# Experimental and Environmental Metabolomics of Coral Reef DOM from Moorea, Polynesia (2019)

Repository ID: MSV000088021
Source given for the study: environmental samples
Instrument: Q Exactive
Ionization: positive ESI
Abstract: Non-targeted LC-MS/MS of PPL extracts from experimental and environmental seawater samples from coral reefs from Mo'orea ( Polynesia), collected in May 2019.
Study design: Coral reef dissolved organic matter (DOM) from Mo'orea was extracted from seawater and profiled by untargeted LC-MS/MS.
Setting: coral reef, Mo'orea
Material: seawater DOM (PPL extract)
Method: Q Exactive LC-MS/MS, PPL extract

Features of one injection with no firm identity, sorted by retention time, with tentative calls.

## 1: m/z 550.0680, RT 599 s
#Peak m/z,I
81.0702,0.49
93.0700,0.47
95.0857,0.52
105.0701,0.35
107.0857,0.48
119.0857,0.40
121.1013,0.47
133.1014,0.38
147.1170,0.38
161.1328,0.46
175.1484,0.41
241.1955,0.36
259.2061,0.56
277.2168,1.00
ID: By mass alone: 161.1328 C12H17+, 147.1170 C11H15+, 133.1014 C10H13+, 121.1013 C9H13+, 119.0857 C9H11+, 107.0857 C8H11+, 105.0701 C8H9+, 95.0857 C7H11+, 93.0700 C7H9+, 81.0702 C6H9+.

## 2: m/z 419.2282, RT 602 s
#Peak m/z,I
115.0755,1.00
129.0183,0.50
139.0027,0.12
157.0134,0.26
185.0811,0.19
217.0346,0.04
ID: [M+H]+ of C20H34O9; a weak lead is CCCCOC(=O)COC(=O)CC(O)(CC(=O)OCCCC)C(=O)OCCCC or something close to it. Likely class: Carboxylic acids and derivatives.
Annotated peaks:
217.0346: C8H9O7+
185.0811: C9H13O4+
157.0134: C6H5O5+
129.0183: C5H5O4+
115.0755: C6H11O2+

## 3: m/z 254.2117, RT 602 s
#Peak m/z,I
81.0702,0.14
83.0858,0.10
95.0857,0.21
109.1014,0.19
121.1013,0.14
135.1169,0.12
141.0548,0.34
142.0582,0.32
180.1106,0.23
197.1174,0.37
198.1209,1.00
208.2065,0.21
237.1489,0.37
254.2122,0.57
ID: Composition C15H28NO2+; not identified further. Much of the strong signal is not assigned to this ion.

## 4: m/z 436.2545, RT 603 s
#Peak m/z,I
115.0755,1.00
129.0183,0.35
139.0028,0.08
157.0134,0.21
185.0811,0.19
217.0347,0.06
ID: [M+NH4]+ of C20H34O9; a weak lead is CCCCOC(=O)COC(=O)CC(O)(CC(=O)OCCCC)C(=O)OCCCC or something close to it. Likely class: Carboxylic acids and derivatives.
Annotated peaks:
217.0347: C8H9O7+
185.0811: C9H13O4+
157.0134: C6H5O5+
129.0183: C5H5O4+
115.0755: C6H11O2+

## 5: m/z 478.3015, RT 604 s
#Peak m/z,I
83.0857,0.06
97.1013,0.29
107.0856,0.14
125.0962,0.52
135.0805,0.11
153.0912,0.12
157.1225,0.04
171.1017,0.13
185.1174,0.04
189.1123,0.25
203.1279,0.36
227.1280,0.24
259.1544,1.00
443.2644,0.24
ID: Ion formula probably C23H44NO9+.
Annotated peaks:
443.2644: C23H39O8+ (loss of H2O + NH3)
259.1544: C13H23O5+
227.1280: C12H19O4+
203.1279: C10H19O4+
189.1123: C9H17O4+
185.1174: C10H17O3+
171.1017: C9H15O3+
157.1225: C9H17O2+
153.0912: C9H13O2+
135.0805: C9H11O+
125.0962: C8H13O+
107.0856: C8H11+
97.1013: C7H13+
83.0857: C6H11+

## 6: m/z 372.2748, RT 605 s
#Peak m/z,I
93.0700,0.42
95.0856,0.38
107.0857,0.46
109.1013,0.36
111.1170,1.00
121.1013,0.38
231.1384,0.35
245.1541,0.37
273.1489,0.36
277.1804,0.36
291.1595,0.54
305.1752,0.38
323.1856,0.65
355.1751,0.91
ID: Ion C20H38NO5+, likely [M+NH4]+ of C20H34O5; structure open.
Annotated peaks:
277.1804: C17H25O3+ (loss of C3H13NO2)
121.1013: C9H13+
111.1170: C8H15+
109.1013: C8H13+
107.0857: C8H11+
95.0856: C7H11+
93.0700: C7H9+

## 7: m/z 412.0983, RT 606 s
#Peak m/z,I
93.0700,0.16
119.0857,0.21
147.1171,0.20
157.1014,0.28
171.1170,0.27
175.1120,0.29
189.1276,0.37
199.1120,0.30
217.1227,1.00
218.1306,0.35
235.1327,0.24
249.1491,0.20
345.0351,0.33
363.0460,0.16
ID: Candidate ion formulas, none certain: C19H23ClNO5S+, score 0.09. By mass alone: 171.1170 C13H15+, 157.1014 C12H13+, 147.1171 C11H15+, 119.0857 C9H11+, 93.0700 C7H9+.

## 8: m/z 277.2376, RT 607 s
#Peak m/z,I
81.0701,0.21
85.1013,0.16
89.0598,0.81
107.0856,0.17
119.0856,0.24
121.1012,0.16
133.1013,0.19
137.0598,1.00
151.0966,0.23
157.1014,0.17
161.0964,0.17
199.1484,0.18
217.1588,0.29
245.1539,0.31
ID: Composition C15H33O4+; not identified further.

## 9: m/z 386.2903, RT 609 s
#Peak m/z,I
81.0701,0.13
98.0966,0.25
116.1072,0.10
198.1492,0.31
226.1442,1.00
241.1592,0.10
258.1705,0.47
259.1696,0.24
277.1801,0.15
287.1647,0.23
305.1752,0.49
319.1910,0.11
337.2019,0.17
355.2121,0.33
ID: Ion formula probably C21H40NO5+.
Annotated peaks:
258.1705: C13H24NO4+ (loss of C8H16O)
226.1442: C12H20NO3+ (loss of C9H20O2)
198.1492: C11H20NO2+ (loss of C10H20O3)
116.1072: C6H14NO+
98.0966: C6H12N+
81.0701: C6H9+

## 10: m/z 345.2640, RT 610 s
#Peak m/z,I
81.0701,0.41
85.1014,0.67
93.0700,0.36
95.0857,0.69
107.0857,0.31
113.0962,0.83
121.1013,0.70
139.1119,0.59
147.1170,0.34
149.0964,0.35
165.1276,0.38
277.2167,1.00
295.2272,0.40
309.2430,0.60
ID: Tentatively the lipid FA 18:1;O3 methyl ester (C19H36O5, [M+H]+).
Annotated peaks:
309.2430: C19H33O3+ (loss of 2 H2O)
295.2272: C18H31O3+ (loss of CH6O2)
277.2167: C18H29O2+ (loss of CH8O3)
165.1276: C11H17O+ (loss of C8H20O4)
149.0964: C10H13O+ (loss of C9H24O4)
147.1170: C11H15+ (loss of C8H22O5)
139.1119: C9H15O+
121.1013: C9H13+
113.0962: C7H13O+
107.0857: C8H11+
95.0857: C7H11+
93.0700: C7H9+
85.1014: C6H13+
81.0701: C6H9+

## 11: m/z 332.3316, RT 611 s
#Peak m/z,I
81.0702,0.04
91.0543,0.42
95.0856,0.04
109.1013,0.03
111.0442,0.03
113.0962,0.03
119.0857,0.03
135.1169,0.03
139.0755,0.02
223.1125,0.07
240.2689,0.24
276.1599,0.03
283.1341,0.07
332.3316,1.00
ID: [M]+ of C23H42N; probably Benzyl-dimethyl-tetradecylammonium, CCCCCCCCCCCCCC[N+](C)(C)Cc1ccccc1 or a near isomer. Likely class: Benzene and substituted derivatives.
Annotated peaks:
332.3316: C23H42N+ precursor
240.2689: C16H34N+ (loss of C7H8)
135.1169: C10H15+ (loss of C13H27N)
119.0857: C9H11+
109.1013: C8H13+
95.0856: C7H11+
91.0543: C7H7+
81.0702: C6H9+
Candidates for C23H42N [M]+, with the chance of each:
Benzyl-dimethyl-tetradecylammonium, CCCCCCCCCCCCCC[N+](C)(C)Cc1ccccc1 0.40
other 0.60

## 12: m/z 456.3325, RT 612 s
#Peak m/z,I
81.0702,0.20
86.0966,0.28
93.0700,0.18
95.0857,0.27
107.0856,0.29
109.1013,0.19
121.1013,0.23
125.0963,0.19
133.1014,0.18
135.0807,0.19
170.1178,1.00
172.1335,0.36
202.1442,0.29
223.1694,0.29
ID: Composition C25H46NO6+; not identified further. A better scan would help confirm this.
Annotated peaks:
223.1694: C14H23O2+
202.1442: C10H20NO3+
172.1335: C9H18NO2+
170.1178: C9H16NO2+
135.0807: C9H11O+
133.1014: C10H13+
125.0963: C8H13O+
121.1013: C9H13+
109.1013: C8H13+
107.0856: C8H11+
95.0857: C7H11+
93.0700: C7H9+
81.0702: C6H9+

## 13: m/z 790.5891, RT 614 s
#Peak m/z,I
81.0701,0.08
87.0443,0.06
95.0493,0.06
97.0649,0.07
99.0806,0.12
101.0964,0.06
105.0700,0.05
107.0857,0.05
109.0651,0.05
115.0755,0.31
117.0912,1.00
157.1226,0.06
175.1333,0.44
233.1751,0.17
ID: [M+NH4]+ of C39H80O14, probably CC(O)COC(C)COC(C)COC(C)COC(C)COC(C)COC(C)COC(C)COC(C)COC(C)COC(C)COC(C)COC(C)CO. Likely class: Organooxygen compounds.
Annotated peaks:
233.1751: C12H25O4+
175.1333: C9H19O3+
157.1226: C9H17O2+
117.0912: C6H13O2+
115.0755: C6H11O2+
109.0651: C7H9O+
107.0857: C8H11+
105.0700: C8H9+
101.0964: C6H13O+
99.0806: C6H11O+
97.0649: C6H9O+
95.0493: C6H7O+
87.0443: C4H7O2+
81.0701: C6H9+
Candidates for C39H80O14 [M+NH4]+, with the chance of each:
CC(O)COC(C)COC(C)COC(C)COC(C)COC(C)COC(C)COC(C)COC(C)COC(C)COC(C)COC(C)COC(C)CO 0.73
other 0.27

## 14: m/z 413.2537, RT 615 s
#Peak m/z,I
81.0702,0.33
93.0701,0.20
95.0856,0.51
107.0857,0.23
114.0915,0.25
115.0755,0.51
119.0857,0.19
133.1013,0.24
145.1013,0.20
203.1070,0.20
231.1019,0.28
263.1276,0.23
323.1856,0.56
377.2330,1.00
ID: Ion C22H37O7+, likely [M+H]+ of C22H36O7; structure open.
Annotated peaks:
377.2330: C22H33O5+ (loss of 2 H2O)
323.1856: C18H27O5+ (loss of C4H10O2)
203.1070: C13H15O2+
145.1013: C11H13+
133.1013: C10H13+
119.0857: C9H11+
115.0755: C6H11O2+
107.0857: C8H11+
95.0856: C7H11+
93.0701: C7H9+
81.0702: C6H9+

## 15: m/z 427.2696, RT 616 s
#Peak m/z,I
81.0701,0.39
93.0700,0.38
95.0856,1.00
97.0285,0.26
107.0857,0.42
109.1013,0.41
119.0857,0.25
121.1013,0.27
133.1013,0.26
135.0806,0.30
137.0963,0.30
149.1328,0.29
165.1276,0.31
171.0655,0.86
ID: Ion C23H39O7+, likely [M+H]+ of C23H38O7; structure open.
Annotated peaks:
171.0655: C8H11O4+
165.1276: C11H17O+
149.1328: C11H17+
137.0963: C9H13O+
135.0806: C9H11O+
133.1013: C10H13+
121.1013: C9H13+
119.0857: C9H11+
109.1013: C8H13+
107.0857: C8H11+
97.0285: C5H5O2+
95.0856: C7H11+
93.0700: C7H9+
81.0701: C6H9+

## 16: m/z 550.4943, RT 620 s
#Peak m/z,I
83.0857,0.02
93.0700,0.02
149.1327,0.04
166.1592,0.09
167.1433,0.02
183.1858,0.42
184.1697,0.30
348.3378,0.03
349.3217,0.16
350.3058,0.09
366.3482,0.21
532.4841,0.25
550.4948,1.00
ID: [M+H]+ of C33H63N3O3; a weak lead is 1,13,25-triazacyclohexatriacontane-2,14,26-trione, O=C1CCCCCCCCCCNC(=O)CCCCCCCCCCNC(=O)CCCCCCCCCCN1 or something close to it.
Annotated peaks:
550.4948: C33H64N3O3+ precursor
532.4841: C33H62N3O2+ (loss of H2O)
366.3482: C22H44N3O+ (loss of C11H20O2)
350.3058: C22H40NO2+
349.3217: C22H41N2O+
348.3378: C22H42N3+
184.1697: C11H22NO+
183.1858: C11H23N2+
167.1433: C11H19O+
166.1592: C11H20N+
149.1327: C11H17+
93.0700: C7H9+
83.0857: C6H11+
Candidates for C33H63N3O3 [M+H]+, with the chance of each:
1,13,25-triazacyclohexatriacontane-2,14,26-trione, O=C1CCCCCCCCCCNC(=O)CCCCCCCCCCNC(=O)CCCCCCCCCCN1 0.10
other 0.90

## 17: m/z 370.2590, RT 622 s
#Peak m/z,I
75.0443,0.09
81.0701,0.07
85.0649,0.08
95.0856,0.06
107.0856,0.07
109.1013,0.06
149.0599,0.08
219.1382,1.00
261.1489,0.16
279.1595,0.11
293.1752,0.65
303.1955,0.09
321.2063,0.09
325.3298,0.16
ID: Ion C20H36NO5+, likely [M+NH4]+ of C20H32O5; structure open. Much of the strong signal is not assigned to this ion.

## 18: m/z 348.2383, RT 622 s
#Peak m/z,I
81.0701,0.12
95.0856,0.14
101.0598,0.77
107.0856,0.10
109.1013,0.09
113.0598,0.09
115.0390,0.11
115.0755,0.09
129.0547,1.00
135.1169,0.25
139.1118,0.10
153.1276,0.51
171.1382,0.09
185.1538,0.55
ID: [M+NH4]+ of C17H30O6; a weak lead is 6-(5-hexoxy-5-oxopentanoyl)oxyhexanoic acid, CCCCCCOC(=O)CCCC(=O)OCCCCCC(=O)O or something close to it.
Annotated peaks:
185.1538: C11H21O2+ (loss of C6H13NO4)
171.1382: C10H19O2+ (loss of C7H15NO4)
153.1276: C10H17O+ (loss of C7H17NO5)
139.1118: C9H15O+
135.1169: C10H15+
129.0547: C6H9O3+
115.0755: C6H11O2+
115.0390: C5H7O3+
113.0598: C6H9O2+
109.1013: C8H13+
107.0856: C8H11+
101.0598: C5H9O2+
95.0856: C7H11+
81.0701: C6H9+

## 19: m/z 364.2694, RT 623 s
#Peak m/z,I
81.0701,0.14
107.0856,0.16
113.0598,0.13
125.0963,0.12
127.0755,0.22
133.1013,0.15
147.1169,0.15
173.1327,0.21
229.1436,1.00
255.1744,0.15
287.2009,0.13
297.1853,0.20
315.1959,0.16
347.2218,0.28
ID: Ion C18H38NO6+, likely [M+NH4]+ of C18H34O6; structure open. A better scan would help confirm this.
Annotated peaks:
173.1327: C13H17+ (loss of C5H21NO6)
147.1169: C11H15+
133.1013: C10H13+
127.0755: C7H11O2+
125.0963: C8H13O+
113.0598: C6H9O2+
107.0856: C8H11+
81.0701: C6H9+

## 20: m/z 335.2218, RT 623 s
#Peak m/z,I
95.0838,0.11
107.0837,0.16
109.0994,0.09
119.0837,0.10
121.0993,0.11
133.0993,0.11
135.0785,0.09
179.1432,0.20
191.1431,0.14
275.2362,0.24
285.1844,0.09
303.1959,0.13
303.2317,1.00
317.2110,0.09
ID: Composition C20H31O4+; not identified further.

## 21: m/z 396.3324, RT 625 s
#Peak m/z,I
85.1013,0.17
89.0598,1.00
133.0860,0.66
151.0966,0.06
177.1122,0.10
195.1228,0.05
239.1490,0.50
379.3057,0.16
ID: [M+NH4]+ of C20H42O6; a weak lead is 2-[2-[2-[2-(2-decoxyethoxy)ethoxy]ethoxy]ethoxy]ethanol, CCCCCCCCCCOCCOCCOCCOCCOCCO or something close to it. Likely class: Organooxygen compounds.
Annotated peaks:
379.3057: C20H43O6+ (loss of NH3)
239.1490: C10H23O6+ (loss of C10H23N)
195.1228: C8H19O5+
177.1122: C8H17O4+
151.0966: C6H15O4+
133.0860: C6H13O3+
89.0598: C4H9O2+
85.1013: C6H13+
Candidates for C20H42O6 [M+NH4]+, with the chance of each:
2-[2-[2-[2-(2-decoxyethoxy)ethoxy]ethoxy]ethoxy]ethanol, CCCCCCCCCCOCCOCCOCCOCCOCCO 0.51
CCCCC(C)CCCCOCCOCCOCCOCCOCCO 0.06
CCCCCCC(C)CCOCCOCCOCCOCCOCCO 0.05
CC(C)CCCCCCCOCCOCCOCCOCCOCCO 0.04
CCCCCC(C)CCCOCCOCCOCCOCCOCCO 0.04
other 0.30

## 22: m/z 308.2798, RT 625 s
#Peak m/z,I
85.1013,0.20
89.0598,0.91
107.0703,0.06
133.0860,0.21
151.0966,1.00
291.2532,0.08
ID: [M+NH4]+ of C16H34O4; a weak lead is 2-[2-(2-decoxyethoxy)ethoxy]ethanol, CCCCCCCCCCOCCOCCOCCO or something close to it. Likely class: Organooxygen compounds.
Annotated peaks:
291.2532: C16H35O4+ (loss of NH3)
151.0966: C6H15O4+ (loss of C10H23N)
107.0703: C4H11O3+
85.1013: C6H13+
Candidates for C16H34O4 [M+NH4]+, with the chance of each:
2-[2-(2-decoxyethoxy)ethoxy]ethanol, CCCCCCCCCCOCCOCCOCCO 0.56
2-[2-[2-(8-methylnonoxy)ethoxy]ethoxy]ethanol, CC(C)CCCCCCCOCCOCCOCCO 0.11
other 0.33

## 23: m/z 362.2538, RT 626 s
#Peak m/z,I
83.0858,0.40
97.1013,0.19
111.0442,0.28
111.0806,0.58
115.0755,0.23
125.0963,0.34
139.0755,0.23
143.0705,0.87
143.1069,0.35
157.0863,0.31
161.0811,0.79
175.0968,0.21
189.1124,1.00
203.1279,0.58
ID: Ion C18H36NO6+, likely [M+NH4]+ of C18H32O6; structure open. Likely class: Fatty Acyls.
Annotated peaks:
203.1279: C10H19O4+ (loss of C8H17NO2)
189.1124: C9H17O4+ (loss of C9H19NO2)
175.0968: C8H15O4+ (loss of C10H21NO2)
161.0811: C7H13O4+
157.0863: C8H13O3+
143.1069: C8H15O2+
143.0705: C7H11O3+
139.0755: C8H11O2+
125.0963: C8H13O+
115.0755: C6H11O2+
111.0806: C7H11O+
111.0442: C6H7O2+
97.1013: C7H13+
83.0858: C6H11+

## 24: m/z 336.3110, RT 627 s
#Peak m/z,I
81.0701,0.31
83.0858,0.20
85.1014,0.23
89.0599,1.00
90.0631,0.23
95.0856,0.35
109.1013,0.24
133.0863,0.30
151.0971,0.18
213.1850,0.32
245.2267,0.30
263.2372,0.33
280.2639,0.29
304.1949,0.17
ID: Ion C18H42NO4+, likely [M+NH4]+ of C18H38O4; structure open.
Annotated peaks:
151.0971: C6H15O4+ (loss of C12H27N)
109.1013: C8H13+
95.0856: C7H11+
85.1014: C6H13+
83.0858: C6H11+
81.0701: C6H9+

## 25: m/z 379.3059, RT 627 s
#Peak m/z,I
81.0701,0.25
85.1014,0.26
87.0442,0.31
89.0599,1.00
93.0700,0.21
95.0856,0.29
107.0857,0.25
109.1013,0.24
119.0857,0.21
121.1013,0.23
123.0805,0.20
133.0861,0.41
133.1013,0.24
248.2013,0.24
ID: Ion C20H43O6+, likely [M+H]+ of C20H42O6; structure open. A better scan would help confirm this.
Annotated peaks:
133.1013: C10H13+
133.0861: C6H13O3+
123.0805: C8H11O+
121.1013: C9H13+
119.0857: C9H11+
109.1013: C8H13+
107.0857: C8H11+
95.0856: C7H11+
93.0700: C7H9+
89.0599: C4H9O2+
87.0442: C4H7O2+
85.1014: C6H13+
81.0701: C6H9+

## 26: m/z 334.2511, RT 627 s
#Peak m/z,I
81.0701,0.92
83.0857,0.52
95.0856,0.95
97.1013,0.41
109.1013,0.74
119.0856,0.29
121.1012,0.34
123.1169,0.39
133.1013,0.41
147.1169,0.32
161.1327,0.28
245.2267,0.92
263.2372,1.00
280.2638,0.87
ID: Candidate ion formulas, none certain: C17H37NO3P+, score 0.09. By mass alone: 161.1327 C12H17+, 147.1169 C11H15+, 133.1013 C10H13+, 123.1169 C9H15+, 121.1012 C9H13+, 119.0856 C9H11+, 109.1013 C8H13+, 97.1013 C7H13+, 95.0856 C7H11+, 83.0857 C6H11+, 81.0701 C6H9+.

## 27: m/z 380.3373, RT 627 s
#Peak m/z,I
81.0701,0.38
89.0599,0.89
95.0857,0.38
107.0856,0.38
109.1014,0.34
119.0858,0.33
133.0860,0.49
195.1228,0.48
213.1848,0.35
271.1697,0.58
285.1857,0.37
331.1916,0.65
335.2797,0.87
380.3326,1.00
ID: Precursor loses C2H7N to 335.2797. By mass alone: 133.0860 C6H13O3+, 119.0858 C9H11+, 109.1014 C8H13+, 107.0856 C8H11+, 95.0857 C7H11+, 89.0599 C4H9O2+, 81.0701 C6H9+. Often a marker: 133.0860 (polyethylene glycol unit), 89.0599 (polyethylene glycol unit); isomers are possible.

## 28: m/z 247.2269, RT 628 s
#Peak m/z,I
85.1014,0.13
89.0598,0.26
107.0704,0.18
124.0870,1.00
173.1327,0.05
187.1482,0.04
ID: Ion C14H31O3+, likely [M+H]+ of C14H30O3; structure open.

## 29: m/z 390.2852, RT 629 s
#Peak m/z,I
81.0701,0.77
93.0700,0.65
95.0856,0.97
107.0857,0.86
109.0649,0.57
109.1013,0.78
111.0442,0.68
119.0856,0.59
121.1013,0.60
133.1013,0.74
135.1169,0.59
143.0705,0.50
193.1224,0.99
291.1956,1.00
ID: Ion C20H40NO6+, likely [M+NH4]+ of C20H36O6; structure open.
Annotated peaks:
291.1956: C18H27O3+ (loss of C2H13NO3)
193.1224: C12H17O2+ (loss of C8H23NO4)
143.0705: C7H11O3+
135.1169: C10H15+
133.1013: C10H13+
121.1013: C9H13+
119.0856: C9H11+
111.0442: C6H7O2+
109.1013: C8H13+
109.0649: C7H9O+
107.0857: C8H11+
95.0856: C7H11+
93.0700: C7H9+
81.0701: C6H9+
